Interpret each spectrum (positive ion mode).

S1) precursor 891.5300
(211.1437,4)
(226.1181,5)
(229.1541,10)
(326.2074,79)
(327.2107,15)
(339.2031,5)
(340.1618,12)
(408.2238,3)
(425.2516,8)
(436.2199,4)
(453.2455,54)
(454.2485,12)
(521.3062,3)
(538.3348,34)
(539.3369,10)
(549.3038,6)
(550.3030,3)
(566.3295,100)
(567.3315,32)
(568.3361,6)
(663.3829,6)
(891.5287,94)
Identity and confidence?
[M+H]+ of C42H70N10O11; a weak lead is CCC(C)C(NC(=O)C(CC(N)=O)NC(=O)C(CCC(N)=O)NC(=O)C1CCCN1C(=O)C(N)CC(C)C)C(=O)N1CCCC1C(=O)N1CCCC1C(=O)NC(CC(C)C)C(=O)O or something close to it. tR 4.2 min.
Candidates for C42H70N10O11 [M+H]+, with the chance of each: CCC(C)C(NC(=O)C(CC(N)=O)NC(=O)C(CCC(N)=O)NC(=O)C1CCCN1C(=O)C(N)CC(C)C)C(=O)N1CCCC1C(=O)N1CCCC1C(=O)NC(CC(C)C)C(=O)O (13%); not listed (87%)
Assigned peaks: 891.5287 = C42H71N10O11+ (precursor); 326.2074 = C16H28N3O4+; 229.1541 = C11H21N2O3+; 226.1181 = C10H16N3O3+; 211.1437 = C11H19N2O2+

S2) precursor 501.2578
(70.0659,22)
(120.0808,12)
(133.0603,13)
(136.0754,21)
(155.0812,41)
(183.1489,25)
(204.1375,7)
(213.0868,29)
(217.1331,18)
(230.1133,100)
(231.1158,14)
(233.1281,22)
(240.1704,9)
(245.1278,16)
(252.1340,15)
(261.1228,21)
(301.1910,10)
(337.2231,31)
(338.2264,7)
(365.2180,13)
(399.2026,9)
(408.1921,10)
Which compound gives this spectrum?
By mass alone: 155.0812 C7H11N2O2+, 136.0754 C8H10NO+, 120.0808 C8H10N+. Often a marker: 136.0754 (tyrosine immonium); isomers are possible. No formula scored well. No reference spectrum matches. tR 4.2 min.

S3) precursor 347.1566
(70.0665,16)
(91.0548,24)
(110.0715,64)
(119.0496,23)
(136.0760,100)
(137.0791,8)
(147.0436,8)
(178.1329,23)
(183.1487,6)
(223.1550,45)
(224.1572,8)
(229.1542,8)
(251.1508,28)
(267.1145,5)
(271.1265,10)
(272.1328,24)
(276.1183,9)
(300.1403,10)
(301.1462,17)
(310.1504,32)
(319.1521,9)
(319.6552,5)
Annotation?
By mass alone: 136.0760 C8H10NO+, 110.0715 C5H8N3+, 91.0548 C7H7+. Often a marker: 136.0760 (tyrosine immonium), 110.0715 (histidine immonium), 91.0548 (benzyl or tropylium); isomers are possible. No formula scored well. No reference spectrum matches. tR 4.2 min.

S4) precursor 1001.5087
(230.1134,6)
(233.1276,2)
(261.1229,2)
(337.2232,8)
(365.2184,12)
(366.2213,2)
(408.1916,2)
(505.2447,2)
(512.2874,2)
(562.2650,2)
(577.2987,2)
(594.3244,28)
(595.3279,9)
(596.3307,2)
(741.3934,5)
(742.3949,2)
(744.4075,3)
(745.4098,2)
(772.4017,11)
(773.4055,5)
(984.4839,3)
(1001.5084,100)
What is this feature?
[M+H]+ of C50H68N10O12; a weak lead is CCC(C)C(NC(=O)C1CCCN1C(=O)CNC(=O)C1CCCN1C(=O)C(Cc1ccccc1)NC(=O)C1CCCN1C(=O)C(N)Cc1ccc(O)cc1)C(=O)N1CCCC1C(=O)NC(CC(N)=O)C(=O)O or something close to it. Class: Carboxylic acids and derivatives. tR 4.2 min.
Candidates for C50H68N10O12 [M+H]+, with the chance of each: CCC(C)C(NC(=O)C1CCCN1C(=O)CNC(=O)C1CCCN1C(=O)C(Cc1ccccc1)NC(=O)C1CCCN1C(=O)C(N)Cc1ccc(O)cc1)C(=O)N1CCCC1C(=O)NC(CC(N)=O)C(=O)O (26%); not listed (74%)
Assigned peaks: 1001.5084 = C50H69N10O12+ (precursor); 984.4839 = C50H66N9O12+ loss of NH3; 261.1229 = C14H17N2O3+; 233.1276 = C13H17N2O2+; 230.1134 = C9H16N3O4+

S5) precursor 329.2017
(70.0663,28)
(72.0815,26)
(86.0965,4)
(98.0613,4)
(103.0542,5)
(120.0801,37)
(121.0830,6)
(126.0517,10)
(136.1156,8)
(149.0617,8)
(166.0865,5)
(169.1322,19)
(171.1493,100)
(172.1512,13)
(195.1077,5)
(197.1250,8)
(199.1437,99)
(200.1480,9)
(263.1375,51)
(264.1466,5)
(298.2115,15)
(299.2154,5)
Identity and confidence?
By mass alone: 171.1493 C9H19N2O+, 120.0801 C8H10N+, 103.0542 C8H7+. Often a marker: 120.0801 (phenylalanine immonium); isomers are possible. No formula scored well. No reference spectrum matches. tR 4.3 min.

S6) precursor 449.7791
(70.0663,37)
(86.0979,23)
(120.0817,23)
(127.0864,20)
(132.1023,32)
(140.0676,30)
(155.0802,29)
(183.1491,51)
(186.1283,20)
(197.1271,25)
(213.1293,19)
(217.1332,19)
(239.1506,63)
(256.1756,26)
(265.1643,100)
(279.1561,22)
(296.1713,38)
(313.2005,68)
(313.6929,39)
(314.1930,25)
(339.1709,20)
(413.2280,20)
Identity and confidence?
By mass alone: 132.1023 C6H14NO2+, 127.0864 C6H11N2O+. No formula scored well. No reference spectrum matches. tR 4.3 min.

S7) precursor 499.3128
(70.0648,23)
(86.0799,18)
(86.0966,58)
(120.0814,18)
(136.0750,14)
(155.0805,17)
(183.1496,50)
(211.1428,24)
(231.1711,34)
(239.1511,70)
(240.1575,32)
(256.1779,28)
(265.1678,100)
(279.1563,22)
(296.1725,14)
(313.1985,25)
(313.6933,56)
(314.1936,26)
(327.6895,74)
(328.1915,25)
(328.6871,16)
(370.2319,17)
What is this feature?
By mass alone: 86.0966 C5H12N+, 70.0648 C4H8N+. Often a marker: 86.0966 (leucine or isoleucine immonium), 70.0648 (proline immonium); isomers are possible. No formula scored well. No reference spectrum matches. tR 4.5 min.

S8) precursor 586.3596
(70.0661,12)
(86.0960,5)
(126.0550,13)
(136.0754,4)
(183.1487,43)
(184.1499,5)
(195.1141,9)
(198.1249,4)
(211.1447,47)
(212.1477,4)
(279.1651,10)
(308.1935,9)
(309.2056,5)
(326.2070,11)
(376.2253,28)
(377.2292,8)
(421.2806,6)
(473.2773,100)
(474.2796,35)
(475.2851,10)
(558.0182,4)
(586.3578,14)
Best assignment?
[M+H]+ of C31H47N5O6; a weak lead is CC(C)CC(N)C(=O)NC(CC(C)C)C(=O)N1CCCC1C(=O)N1CCCC1C(=O)NC(Cc1ccccc1)C(=O)O or something close to it. tR 4.5 min.
Assigned peaks: 586.3578 = C31H48N5O6+ (precursor); 421.2806 = C22H37N4O4+; 326.2070 = C16H28N3O4+; 309.2056 = C18H29O4+; 308.1935 = C11H26N5O5+; 211.1447 = C11H19N2O2+; 183.1487 = C10H19N2O+; 136.0754 = C8H10NO+; 126.0550 = C6H8NO2+; 86.0960 = C5H12N+; 70.0661 = C4H8N+

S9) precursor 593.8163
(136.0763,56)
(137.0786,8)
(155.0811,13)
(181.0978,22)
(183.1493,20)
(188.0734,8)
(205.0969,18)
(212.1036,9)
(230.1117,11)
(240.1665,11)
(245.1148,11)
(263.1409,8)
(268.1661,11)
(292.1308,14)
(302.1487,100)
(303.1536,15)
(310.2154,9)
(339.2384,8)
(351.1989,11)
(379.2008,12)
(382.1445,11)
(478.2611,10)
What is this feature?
By mass alone: 155.0811 C7H11N2O2+, 136.0763 C8H10NO+. Often a marker: 136.0763 (tyrosine immonium); isomers are possible. No formula scored well. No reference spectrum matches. tR 4.6 min.

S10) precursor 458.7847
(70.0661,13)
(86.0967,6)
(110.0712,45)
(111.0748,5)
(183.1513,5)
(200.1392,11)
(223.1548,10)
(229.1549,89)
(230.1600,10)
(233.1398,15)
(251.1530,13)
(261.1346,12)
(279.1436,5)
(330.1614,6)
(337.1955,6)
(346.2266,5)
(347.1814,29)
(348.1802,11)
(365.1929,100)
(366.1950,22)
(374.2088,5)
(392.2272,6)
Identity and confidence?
By mass alone: 110.0712 C5H8N3+, 86.0967 C5H12N+. Often a marker: 110.0712 (histidine immonium); isomers are possible. No formula scored well. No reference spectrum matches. tR 4.6 min.

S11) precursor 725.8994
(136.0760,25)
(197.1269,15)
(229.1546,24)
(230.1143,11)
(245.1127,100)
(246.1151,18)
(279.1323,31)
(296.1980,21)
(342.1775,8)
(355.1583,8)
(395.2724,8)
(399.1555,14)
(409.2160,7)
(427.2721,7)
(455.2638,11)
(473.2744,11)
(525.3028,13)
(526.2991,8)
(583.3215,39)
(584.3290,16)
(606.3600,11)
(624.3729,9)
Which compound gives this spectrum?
By mass alone: 136.0760 C8H10NO+. Often a marker: 136.0760 (tyrosine immonium); isomers are possible. No formula scored well. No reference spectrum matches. tR 4.6 min.

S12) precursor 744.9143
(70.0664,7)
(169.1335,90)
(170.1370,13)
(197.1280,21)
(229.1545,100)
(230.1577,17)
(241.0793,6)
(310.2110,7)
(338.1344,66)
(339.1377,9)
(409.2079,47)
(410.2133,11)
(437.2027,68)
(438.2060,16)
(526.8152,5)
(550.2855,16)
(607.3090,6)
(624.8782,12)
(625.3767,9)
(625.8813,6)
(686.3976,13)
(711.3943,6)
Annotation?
By mass alone: 169.1335 C9H17N2O+. No formula scored well. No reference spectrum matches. tR 4.8 min.

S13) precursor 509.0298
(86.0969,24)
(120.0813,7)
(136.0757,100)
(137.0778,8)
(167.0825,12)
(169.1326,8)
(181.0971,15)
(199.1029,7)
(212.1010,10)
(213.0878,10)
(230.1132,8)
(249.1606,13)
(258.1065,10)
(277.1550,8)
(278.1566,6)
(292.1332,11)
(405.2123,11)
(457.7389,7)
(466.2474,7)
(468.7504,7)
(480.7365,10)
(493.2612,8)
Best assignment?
By mass alone: 136.0757 C8H10NO+, 120.0813 C8H10N+, 86.0969 C5H12N+. Often a marker: 136.0757 (tyrosine immonium), 86.0969 (leucine or isoleucine immonium); isomers are possible. No formula scored well. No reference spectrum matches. tR 4.9 min.

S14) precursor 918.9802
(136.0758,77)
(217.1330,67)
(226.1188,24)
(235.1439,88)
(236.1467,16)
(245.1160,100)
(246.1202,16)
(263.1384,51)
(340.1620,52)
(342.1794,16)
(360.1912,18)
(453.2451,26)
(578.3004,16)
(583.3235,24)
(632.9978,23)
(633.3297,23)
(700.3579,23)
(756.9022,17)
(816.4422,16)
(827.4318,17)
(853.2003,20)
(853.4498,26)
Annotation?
By mass alone: 136.0758 C8H10NO+. Often a marker: 136.0758 (tyrosine immonium); isomers are possible. No formula scored well. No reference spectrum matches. tR 5.0 min.

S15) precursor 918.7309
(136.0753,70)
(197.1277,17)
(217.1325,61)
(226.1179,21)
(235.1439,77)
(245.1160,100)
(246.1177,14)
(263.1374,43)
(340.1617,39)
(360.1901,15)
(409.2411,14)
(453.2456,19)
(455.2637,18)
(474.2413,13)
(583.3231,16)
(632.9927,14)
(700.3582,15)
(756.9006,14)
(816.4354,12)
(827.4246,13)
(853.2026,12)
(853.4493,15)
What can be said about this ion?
By mass alone: 136.0753 C8H10NO+. Often a marker: 136.0753 (tyrosine immonium); isomers are possible. No formula scored well. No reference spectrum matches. tR 5.0 min.

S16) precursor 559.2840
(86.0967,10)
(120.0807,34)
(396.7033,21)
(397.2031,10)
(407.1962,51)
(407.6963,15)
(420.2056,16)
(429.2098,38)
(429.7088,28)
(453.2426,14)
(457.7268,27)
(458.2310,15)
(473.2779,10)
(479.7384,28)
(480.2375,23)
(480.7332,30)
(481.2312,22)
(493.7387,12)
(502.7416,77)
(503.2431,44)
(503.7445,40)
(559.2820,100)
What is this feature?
By mass alone: 120.0807 C8H10N+, 86.0967 C5H12N+. Often a marker: 120.0807 (phenylalanine immonium); isomers are possible. No formula scored well. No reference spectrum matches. tR 5.1 min.

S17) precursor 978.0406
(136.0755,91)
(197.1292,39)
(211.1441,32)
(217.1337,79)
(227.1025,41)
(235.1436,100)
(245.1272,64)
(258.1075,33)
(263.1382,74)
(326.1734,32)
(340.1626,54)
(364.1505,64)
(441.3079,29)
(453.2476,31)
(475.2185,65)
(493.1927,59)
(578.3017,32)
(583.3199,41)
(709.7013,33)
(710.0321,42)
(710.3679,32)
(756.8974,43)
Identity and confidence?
By mass alone: 136.0755 C8H10NO+. Often a marker: 136.0755 (tyrosine immonium); isomers are possible. No formula scored well. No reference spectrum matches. tR 5.2 min.

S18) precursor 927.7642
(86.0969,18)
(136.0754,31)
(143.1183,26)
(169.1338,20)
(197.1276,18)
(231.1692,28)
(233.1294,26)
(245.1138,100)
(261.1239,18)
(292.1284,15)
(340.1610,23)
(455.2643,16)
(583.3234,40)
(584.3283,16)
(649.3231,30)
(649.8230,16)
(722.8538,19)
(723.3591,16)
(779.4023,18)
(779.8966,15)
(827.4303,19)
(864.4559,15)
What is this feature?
By mass alone: 169.1338 C9H17N2O+, 143.1183 C7H15N2O+, 136.0754 C8H10NO+, 86.0969 C5H12N+. Often a marker: 136.0754 (tyrosine immonium), 86.0969 (leucine or isoleucine immonium); isomers are possible. No formula scored well. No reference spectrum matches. tR 5.3 min.

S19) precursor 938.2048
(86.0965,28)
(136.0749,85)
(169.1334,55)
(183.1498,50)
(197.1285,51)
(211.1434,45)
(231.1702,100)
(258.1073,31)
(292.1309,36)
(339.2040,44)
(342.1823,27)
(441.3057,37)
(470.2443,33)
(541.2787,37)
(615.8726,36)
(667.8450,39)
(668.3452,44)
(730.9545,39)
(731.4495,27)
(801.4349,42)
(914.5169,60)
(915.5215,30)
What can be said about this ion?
By mass alone: 169.1334 C9H17N2O+, 86.0965 C5H12N+. Often a marker: 86.0965 (leucine or isoleucine immonium); isomers are possible. No formula scored well. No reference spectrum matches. tR 5.5 min.

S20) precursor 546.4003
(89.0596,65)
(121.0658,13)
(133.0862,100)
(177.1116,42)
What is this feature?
Tentative composition C29H56NO8+. tR 7.1 min.
Candidates for C29H52O8 [M+NH4]+, with the chance of each: CCCCCCCCCc1ccc(OCCOCCOCCOCCOCCOCCOCCO)cc1 (18%); not listed (82%)

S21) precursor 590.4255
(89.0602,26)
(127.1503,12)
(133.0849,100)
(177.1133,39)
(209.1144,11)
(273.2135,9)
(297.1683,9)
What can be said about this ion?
Tentative composition C31H60NO9+. A better scan would help confirm this. tR 7.1 min.

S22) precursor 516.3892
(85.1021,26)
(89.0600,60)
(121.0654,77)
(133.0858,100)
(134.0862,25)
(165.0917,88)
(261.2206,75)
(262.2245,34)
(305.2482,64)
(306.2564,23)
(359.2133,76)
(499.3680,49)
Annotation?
[M+NH4]+ of C28H50O7; a weak lead is CCCCCCCCCCc1ccc(OCCOCCOCCOCCOCCOCCO)cc1 or something close to it. tR 7.9 min.
Candidates for C28H50O7 [M+NH4]+, with the chance of each: CCCCCCCCCCc1ccc(OCCOCCOCCOCCOCCOCCO)cc1 (30%); CCCCCCCC(C)(C)c1ccc(OCCOCCOCCOCCOCCOCCO)cc1 (in silico) (3%); not listed (67%)
Assigned peaks: 306.2564 = C20H34O2+•; 261.2206 = C18H29O+; 165.0917 = C10H13O2+; 121.0654 = C8H9O+; 85.1021 = C6H13+

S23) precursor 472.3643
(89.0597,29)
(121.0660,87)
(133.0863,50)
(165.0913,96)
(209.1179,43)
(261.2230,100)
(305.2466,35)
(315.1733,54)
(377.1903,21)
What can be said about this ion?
By mass alone: 165.0913 C10H13O2+, 133.0863 C6H13O3+, 89.0597 C4H9O2+. Often a marker: 133.0863 (polyethylene glycol unit), 89.0597 (polyethylene glycol unit); isomers are possible. No formula scored well. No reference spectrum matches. tR 7.9 min.

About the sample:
Source given for the study: food metagenome
Instrument: maXis
Study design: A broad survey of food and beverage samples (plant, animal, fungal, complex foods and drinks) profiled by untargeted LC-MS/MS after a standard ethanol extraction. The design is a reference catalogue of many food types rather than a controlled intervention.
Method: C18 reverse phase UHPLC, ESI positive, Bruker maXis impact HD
Setting: solid material, frozen
Extract: ethanol-water (19:1)
Material: Cheese_cow_hard
Data set: GFOP - Food - Beverage - Data set 1
